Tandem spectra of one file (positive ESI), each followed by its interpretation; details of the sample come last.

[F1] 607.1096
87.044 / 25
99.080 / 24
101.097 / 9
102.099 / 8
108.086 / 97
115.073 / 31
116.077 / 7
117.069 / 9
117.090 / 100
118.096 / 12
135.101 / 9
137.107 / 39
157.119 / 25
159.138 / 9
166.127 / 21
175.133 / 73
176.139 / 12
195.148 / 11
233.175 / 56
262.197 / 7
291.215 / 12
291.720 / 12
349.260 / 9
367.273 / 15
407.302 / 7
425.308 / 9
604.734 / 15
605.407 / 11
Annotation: Fragments with one fitting formula: 159.138 C9H19O2+, 137.107 C8H13N2+, 135.101 C6H15O3+, 87.044 C4H7O2+. No formula scored well. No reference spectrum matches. It comes off at 9.2 min.

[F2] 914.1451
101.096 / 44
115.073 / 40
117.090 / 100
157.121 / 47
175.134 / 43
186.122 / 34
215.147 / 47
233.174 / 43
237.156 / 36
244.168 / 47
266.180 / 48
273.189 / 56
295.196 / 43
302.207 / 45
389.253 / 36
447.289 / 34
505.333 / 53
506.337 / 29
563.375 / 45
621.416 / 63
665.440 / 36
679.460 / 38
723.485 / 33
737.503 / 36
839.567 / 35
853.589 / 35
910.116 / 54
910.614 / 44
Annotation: Fragments with one fitting formula: 101.096 C6H13O+. No formula scored well. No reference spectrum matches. It comes off at 8.9 min.

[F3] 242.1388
115.054 / 7 C9H7+ (loss of C3H13NO4)
135.084 / 5
139.100 / 6
145.064 / 6 C10H9O+ (loss of C2H11NO3)
149.097 / 9
158.042 / 6
160.045 / 6
161.098 / 6
163.113 / 10
168.134 / 19
169.104 / 8
172.086 / 9
180.043 / 6
181.053 / 8
182.159 / 13
189.089 / 5
193.123 / 6
196.134 / 100 C11H18NO2+ (loss of CH2O2)
197.138 / 16
198.188 / 8
207.035 / 6
210.070 / 8
213.159 / 5
219.080 / 10
220.086 / 5
223.037 / 5
228.100 / 8
242.139 / 94 C12H20NO4+ precursor
Annotation: Tentative composition C12H20NO4+. Estimated probability 0.85. It comes off at 3.1 min.
Chance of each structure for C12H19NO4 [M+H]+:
  CCC(C)(C)C(=O)C(=O)N1CCCC1C(=O)O (0.22)
  other (0.78)

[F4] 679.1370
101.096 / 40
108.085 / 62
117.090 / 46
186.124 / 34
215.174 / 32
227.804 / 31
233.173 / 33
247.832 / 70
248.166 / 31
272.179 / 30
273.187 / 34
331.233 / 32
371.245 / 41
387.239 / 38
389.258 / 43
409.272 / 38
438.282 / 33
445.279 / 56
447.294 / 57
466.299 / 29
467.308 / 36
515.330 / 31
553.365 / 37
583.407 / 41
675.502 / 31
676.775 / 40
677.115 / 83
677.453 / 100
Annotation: Fragments with one fitting formula: 101.096 C6H13O+. No formula scored well. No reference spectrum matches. It comes off at 9.6 min.

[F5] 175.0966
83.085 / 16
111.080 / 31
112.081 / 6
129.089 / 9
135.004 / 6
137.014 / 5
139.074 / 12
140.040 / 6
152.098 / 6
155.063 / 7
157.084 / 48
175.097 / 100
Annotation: Composition C8H15O4+; not identified further. Another ion of the same compound would help confirm this. It comes off at 2.4 min.

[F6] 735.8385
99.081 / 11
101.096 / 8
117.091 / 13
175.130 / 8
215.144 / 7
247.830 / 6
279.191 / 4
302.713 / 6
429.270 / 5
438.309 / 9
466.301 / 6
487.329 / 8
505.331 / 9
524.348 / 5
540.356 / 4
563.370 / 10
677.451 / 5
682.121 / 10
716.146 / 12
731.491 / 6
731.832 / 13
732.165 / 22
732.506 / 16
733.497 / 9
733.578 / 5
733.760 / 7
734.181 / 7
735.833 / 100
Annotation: Fragments with one fitting formula: 117.091 C6H13O2+, 101.096 C6H13O+, 99.081 C6H11O+. No formula scored well. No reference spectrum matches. It comes off at 9.7 min.

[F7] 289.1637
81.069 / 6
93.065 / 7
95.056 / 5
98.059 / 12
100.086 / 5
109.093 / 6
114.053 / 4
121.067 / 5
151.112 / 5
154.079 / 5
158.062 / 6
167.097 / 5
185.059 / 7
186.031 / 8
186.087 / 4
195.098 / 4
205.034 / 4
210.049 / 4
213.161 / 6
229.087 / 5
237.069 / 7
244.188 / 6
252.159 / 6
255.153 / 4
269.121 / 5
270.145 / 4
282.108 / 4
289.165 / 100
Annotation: Fragments with one fitting formula: 81.069 C6H9+. No formula scored well. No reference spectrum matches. It comes off at 2.2 min.

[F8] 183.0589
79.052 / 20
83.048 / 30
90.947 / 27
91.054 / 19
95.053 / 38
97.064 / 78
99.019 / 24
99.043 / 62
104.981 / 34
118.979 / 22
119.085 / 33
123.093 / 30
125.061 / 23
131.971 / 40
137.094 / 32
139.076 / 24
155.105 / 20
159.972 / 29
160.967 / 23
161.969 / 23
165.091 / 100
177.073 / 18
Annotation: Fragments with one fitting formula: 119.085 C9H11+, 91.054 C7H7+. Often a marker: 91.054 (benzyl or tropylium); isomers are possible. No formula scored well. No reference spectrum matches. It comes off at 1.6 min.

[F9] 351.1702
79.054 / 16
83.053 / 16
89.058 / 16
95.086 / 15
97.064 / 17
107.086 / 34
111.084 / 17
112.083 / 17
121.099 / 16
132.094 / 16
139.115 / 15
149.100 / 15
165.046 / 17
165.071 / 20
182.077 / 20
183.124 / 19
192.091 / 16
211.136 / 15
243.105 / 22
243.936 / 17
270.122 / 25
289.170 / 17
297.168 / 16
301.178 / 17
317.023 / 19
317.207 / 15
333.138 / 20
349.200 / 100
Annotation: Fragments with one fitting formula: 107.086 C8H11+, 79.054 C6H7+. No formula scored well. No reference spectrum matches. It comes off at 4.1 min.
